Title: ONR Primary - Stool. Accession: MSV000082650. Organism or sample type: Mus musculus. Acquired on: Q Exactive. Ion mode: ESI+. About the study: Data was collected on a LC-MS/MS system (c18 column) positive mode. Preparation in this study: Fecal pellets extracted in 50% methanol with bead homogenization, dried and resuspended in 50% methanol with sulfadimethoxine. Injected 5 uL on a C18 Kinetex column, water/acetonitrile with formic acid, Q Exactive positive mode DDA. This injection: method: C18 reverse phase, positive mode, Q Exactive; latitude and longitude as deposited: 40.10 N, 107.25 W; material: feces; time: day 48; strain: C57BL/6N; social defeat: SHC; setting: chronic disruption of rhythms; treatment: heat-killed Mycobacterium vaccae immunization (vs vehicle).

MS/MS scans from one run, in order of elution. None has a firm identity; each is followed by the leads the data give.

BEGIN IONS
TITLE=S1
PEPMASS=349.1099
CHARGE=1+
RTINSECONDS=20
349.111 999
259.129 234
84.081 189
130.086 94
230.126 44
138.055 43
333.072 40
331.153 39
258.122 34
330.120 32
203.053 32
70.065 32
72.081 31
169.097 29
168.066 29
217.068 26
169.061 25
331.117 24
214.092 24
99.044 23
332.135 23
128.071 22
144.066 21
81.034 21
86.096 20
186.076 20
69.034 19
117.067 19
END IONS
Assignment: Neutral losses: C5H8O4 to 217.068, C6H10O4 to 203.053. Fragments with one fitting formula: 169.097 C8H13N2O2+, 168.066 C8H10NO3+, 144.066 C6H10NO3+, 138.055 C7H8NO2+, 130.086 C6H12NO2+, 128.071 C6H10NO2+, 86.096 C5H12N+, 84.081 C5H10N+, 81.034 C5H5O+, 72.081 C4H10N+, 70.065 C4H8N+, 69.034 C4H5O+.

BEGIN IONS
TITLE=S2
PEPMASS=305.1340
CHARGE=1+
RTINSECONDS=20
305.133 999 precursor
227.102 315 C10H15N2O4+
191.081 270 C10H11N2O2+
287.123 249 C12H19N2O6+
84.081 196 C5H10N+
269.113 182 C12H17N2O5+
209.092 165 C10H13N2O3+
233.092 135 C12H13N2O3+
149.071 133 C8H9N2O+
163.087 96 C9H11N2O+
251.102 91 C12H15N2O4+
173.071 91 C10H9N2O+
70.065 90 C4H8N+
161.071 77 C9H9N2O+
215.103 76 C9H15N2O4+
130.086 70 C6H12NO2+
215.081 70 C12H11N2O2+
179.081 63 C9H11N2O2+
187.086 61 C11H11N2O+
175.087 50 C10H11N2O+
288.106 49
137.071 46 C7H9N2O+
61.029 45 C2H5O2+
221.091 42
125.071 29 C6H9N2O+
145.076 28 C9H9N2+
239.102 27 C11H15N2O4+
241.118 26 C11H17N2O4+
END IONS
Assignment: [M+H]+ of C12H20N2O7; probably Deoxyfructosazine, OCC(O)C(O)Cc1cnc(C(O)C(O)C(O)CO)cn1 or a near isomer. Class: Diazines. Estimated probability 0.73.
Structure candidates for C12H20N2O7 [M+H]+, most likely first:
  Deoxyfructosazine, OCC(O)C(O)Cc1cnc(C(O)C(O)C(O)CO)cn1 (11%)
  OCC(O)C(O)Cc1cncc(C(O)C(O)C(O)CO)n1 (11%)
  something else (78%)

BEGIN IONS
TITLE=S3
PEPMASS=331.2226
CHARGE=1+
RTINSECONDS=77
84.081 999 C5H10N+
130.086 772 C6H12NO2+
331.223 561 precursor
184.134 62 C10H18NO2+
END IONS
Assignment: Ion formula probably C16H31N2O5+. Estimated probability 0.77.
Structure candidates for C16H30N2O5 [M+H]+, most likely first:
  NCCCCC(NC(=O)CCCCCCCCC(=O)O)C(=O)O (in silico) (11%)
  NC(CCCCNC(=O)CCCCCCCCC(=O)O)C(=O)O (in silico) (5%)
  CCCCC(=O)NCCCCC(NC(=O)OC(C)(C)C)C(=O)O (4%)
  something else (80%)

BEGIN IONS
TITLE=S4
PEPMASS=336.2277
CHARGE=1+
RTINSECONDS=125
206.117 999 C12H16NO2+
336.228 471 precursor
234.124 353 C12H16N3O2+
107.049 80 C7H7O+
93.038 58
131.128 56
END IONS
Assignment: Ion formula probably C18H30N3O3+. Estimated probability 0.52.

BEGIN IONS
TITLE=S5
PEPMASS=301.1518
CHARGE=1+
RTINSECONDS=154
128.107 999 C7H14NO+
142.123 903 C8H16NO+
301.152 901 precursor
72.081 139 C4H10N+
129.110 117
86.097 59 C5H12N+
156.138 56 C9H18NO+
143.126 46
149.060 44 C9H9O2+
129.102 40 C6H13N2O+
198.913 33
91.912 33
274.252 32
100.076 31
259.251 29
67.030 28
END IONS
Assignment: Likely formula C15H22N2O3 ([M+Na]+, ion C15H22N2NaO3+). Class: Carboxylic acids and derivatives. A better scan would help confirm this. Estimated probability 0.75.
Structure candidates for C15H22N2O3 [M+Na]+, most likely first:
  H-Leu-Phe-OH, CC(C)CC(N)C(=O)NC(Cc1ccccc1)C(=O)O (5%)
  H-Ile-Phe, CCC(C)C(N)C(=O)NC(Cc1ccccc1)C(=O)O (4%)
  Phenylalanylisoleucine, CCC(C)C(NC(=O)C(N)Cc1ccccc1)C(=O)O (4%)
  H-Phe-Leu-OH, CC(C)CC(NC(=O)C(N)Cc1ccccc1)C(=O)O (3%)
  something else (84%)

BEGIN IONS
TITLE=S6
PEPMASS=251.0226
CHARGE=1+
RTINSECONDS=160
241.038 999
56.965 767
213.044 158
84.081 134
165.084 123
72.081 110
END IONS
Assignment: Probably not a sample metabolite as such: calcium adduct ion, CaC10H11O5+. Estimated probability 0.58.

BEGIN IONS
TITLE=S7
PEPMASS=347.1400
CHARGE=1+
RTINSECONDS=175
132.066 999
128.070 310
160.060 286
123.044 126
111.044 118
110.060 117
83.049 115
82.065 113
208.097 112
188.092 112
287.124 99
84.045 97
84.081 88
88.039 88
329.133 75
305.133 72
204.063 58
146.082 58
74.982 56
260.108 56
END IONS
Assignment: Fragments with one fitting formula: 132.066 C5H10NO3+, 111.044 C6H7O2+, 88.039 C3H6NO2+, 84.081 C5H10N+, 84.045 C4H6NO+, 83.049 C5H7O+, 82.065 C5H8N+.

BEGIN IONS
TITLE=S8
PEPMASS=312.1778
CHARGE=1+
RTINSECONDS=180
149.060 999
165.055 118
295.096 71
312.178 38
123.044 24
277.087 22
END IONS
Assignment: Candidate ion formulas, none certain: C14H25F3NO3+ 0.13.

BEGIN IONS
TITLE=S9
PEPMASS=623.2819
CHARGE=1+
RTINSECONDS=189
188.071 999 C11H10NO2+
146.060 765 C9H8NO+
273.123 539 C15H17N2O3+
136.075 475 C8H10NO+
86.096 337 C5H12N+
205.097 283 C11H13N2O2+
159.091 136 C10H11N2+
159.113 126 C7H15N2O2+
74.060 93 C3H8NO+
356.166 87
187.108 87 C8H15N2O3+
564.875 71
546.062 64
130.930 61
220.799 58
91.912 56
161.036 54
END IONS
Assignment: Ion formula probably C31H39N6O8+. Estimated probability 0.76.

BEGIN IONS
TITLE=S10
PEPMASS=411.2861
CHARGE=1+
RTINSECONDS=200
70.065 999 C4H8N+
393.275 788 C22H37N2O4+
87.092 542 C4H11N2+
375.266 490 C22H35N2O3+
411.284 435 precursor
393.227 254
110.071 195
357.252 162 C22H33N2O2+
328.228 150 C21H30NO2+
72.081 149 C4H10N+
142.187 144
95.085 136 C7H11+
287.908 128
208.163 115
73.981 109
END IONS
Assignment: Likely formula C22H38N2O5 ([M+H]+, ion C22H39N2O5+). Estimated probability 0.78.

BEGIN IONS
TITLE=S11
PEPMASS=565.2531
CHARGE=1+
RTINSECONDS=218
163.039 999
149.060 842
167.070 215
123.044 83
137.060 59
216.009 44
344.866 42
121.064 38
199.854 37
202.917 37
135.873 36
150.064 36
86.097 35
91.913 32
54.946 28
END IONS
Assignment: Candidate ion formulas, none certain: C31H37N2O8+ 0.17. Fragments with one fitting formula: 123.044 C7H7O2+.

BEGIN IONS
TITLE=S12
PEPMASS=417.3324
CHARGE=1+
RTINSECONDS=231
417.332 999 precursor
72.081 513 C4H10N+
294.136 136
135.117 91 C10H15+
81.070 90 C6H9+
167.070 90 C9H11O3+
67.054 85 C5H7+
242.176 83
228.160 77 C12H22NO3+
132.057 76 C9H8O+•
161.060 73 C10H9O2+
381.306 69
93.069 68 C7H9+
143.102 68
55.018 65 C3H3O+
124.017 58
END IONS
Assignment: Ion formula probably C22H45N2O5+. A better scan would help confirm this. Estimated probability 0.86.

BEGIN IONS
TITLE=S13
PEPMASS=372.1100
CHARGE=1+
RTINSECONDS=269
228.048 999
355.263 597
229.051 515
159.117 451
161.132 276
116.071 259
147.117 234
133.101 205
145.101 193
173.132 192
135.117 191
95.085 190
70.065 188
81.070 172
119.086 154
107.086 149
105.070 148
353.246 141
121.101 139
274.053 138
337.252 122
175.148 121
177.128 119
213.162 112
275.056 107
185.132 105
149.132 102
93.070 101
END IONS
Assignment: Fragments with one fitting formula: 173.132 C13H17+, 161.132 C12H17+, 159.117 C12H15+, 149.132 C11H17+, 147.117 C11H15+, 145.101 C11H13+, 135.117 C10H15+, 133.101 C10H13+, 121.101 C9H13+, 119.086 C9H11+, 116.071 C5H10NO2+, 107.086 C8H11+, 105.070 C8H9+, 95.085 C7H11+, 93.070 C7H9+, 81.070 C6H9+, 70.065 C4H8N+.

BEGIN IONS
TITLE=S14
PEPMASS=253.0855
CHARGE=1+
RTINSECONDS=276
211.075 999 C14H11O2+
253.086 609 precursor
212.079 58
105.034 25
196.120 22
END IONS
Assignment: Likely formula C16H12O3 ([M+H]+, ion C16H13O3+). Estimated probability 0.82.

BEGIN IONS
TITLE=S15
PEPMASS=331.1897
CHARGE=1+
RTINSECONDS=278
331.190 999 precursor
203.106 874 C13H15O2+
193.122 346 C12H17O2+
147.117 194 C11H15+
228.047 175
313.180 146 C20H25O3+
285.184 88 C19H25O2+
145.065 80 C10H9O+
215.107 68 C14H15O2+
133.101 66 C10H13+
145.101 64 C11H13+
211.146 58
153.091 57 C9H13O2+
267.174 52 C19H23O+
216.889 45
288.099 44
262.751 44
65.886 35
END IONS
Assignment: Composition C20H27O4+; not identified further. A better scan would help confirm this. Estimated probability 0.98.

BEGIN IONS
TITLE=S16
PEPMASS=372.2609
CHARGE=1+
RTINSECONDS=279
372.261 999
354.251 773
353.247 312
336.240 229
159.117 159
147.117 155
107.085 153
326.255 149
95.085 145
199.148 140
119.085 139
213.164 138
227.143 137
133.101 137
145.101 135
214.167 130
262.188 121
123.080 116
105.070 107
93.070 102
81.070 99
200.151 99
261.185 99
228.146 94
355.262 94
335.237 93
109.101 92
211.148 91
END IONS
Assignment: Composition C24H35O3+; not identified further. Class: Steroids and steroid derivatives. What was isolated is the M+1 isotope of that ion. Estimated probability 0.98.

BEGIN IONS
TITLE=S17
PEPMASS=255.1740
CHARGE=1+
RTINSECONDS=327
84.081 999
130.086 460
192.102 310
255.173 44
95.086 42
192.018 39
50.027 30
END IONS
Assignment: Unknown.

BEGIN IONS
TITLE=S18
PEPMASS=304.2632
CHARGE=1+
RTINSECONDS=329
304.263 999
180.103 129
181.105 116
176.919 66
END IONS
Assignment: Ion formula probably C20H34NO+.

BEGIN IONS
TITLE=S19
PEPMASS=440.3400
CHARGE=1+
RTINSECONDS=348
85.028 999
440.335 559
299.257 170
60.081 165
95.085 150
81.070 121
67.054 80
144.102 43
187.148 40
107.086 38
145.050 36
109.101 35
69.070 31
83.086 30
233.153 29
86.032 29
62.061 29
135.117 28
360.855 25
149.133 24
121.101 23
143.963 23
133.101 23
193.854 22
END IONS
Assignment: Fragments with one fitting formula: 95.085 C7H11+, 85.028 C4H5O2+, 81.070 C6H9+, 67.054 C5H7+, 60.081 C3H10N+.

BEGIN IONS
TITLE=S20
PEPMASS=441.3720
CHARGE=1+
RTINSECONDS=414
95.086 999 C7H11+
144.081 526
229.195 487 C17H25+
121.101 401 C9H13+
109.101 391 C8H13+
135.117 369 C10H15+
81.070 316 C6H9+
107.085 305 C8H11+
195.174 273 C13H23O+
203.179 247 C15H23+
161.132 153 C12H17+
137.133 143 C10H17+
201.164 140 C15H21+
139.112 140 C9H15O+
177.163 140 C13H21+
163.148 123 C12H19+
147.117 122 C11H15+
245.190 120 C17H25O+
119.086 120 C9H11+
189.164 118 C14H21+
93.070 117 C7H9+
173.133 115 C13H17+
149.133 104 C11H17+
133.101 101 C10H13+
247.205 100 C17H27O+
159.118 98 C12H15+
227.179 98 C17H23+
123.117 91 C9H15+
END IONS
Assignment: Likely formula C30H48O2 ([M+H]+, ion C30H49O2+). Class: Prenol lipids. Estimated probability 0.79.
Structure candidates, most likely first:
  Soyaspongenol C, CC1(C)C=CC2(C)CCC3(C)C(=CCC4C5(C)CCC(O)C(C)(CO)C5CCC43C)C2C1 as [M+H]+ (20%)
  soyasapogenol B, CC1(C)CC(O)C2(C)CCC3(C)C(=CCC4C5(C)CCC(O)C(C)(CO)C5CCC43C)C2C1 as [M+H-H2O]+ (8%)
  CC1C(=O)CCC2C1(C)CCC1C2(C)CCC2(C)C3CC(C)(CO)CCC3(CO)CCC12C as [M+H-H2O]+ (3%)
  something else (69%)

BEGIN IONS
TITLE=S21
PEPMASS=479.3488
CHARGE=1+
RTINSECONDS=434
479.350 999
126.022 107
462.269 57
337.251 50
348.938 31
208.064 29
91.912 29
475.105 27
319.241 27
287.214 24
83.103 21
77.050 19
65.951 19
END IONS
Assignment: Composition C30H48NaO3+; not identified further. This ion alone may not settle the call.
